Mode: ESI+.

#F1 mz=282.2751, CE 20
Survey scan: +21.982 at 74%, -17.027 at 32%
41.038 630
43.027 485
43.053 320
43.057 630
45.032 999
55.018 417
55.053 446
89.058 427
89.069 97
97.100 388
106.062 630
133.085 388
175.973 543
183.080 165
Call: Tentative composition C18H36NO+. A better scan would help confirm this. Eluted at 1633 s.

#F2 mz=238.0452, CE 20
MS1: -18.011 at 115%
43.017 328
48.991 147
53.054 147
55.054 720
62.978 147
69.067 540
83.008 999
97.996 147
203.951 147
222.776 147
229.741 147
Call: Small ions: 55.054 C4H7+, 43.017 C2H3O+. Eluted at 1632 s.

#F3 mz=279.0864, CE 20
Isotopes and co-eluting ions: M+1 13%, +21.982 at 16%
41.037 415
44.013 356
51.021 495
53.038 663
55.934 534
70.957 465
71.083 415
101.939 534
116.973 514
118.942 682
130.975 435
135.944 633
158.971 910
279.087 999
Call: Small ions: 71.083 C5H11+, 41.037 C3H5+. Eluted at 1630 s.

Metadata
Source: Homo sapiens
Acquired on: Bruker TIMS tof MS
Extract: untreated raw urine
Material: urine
Sample: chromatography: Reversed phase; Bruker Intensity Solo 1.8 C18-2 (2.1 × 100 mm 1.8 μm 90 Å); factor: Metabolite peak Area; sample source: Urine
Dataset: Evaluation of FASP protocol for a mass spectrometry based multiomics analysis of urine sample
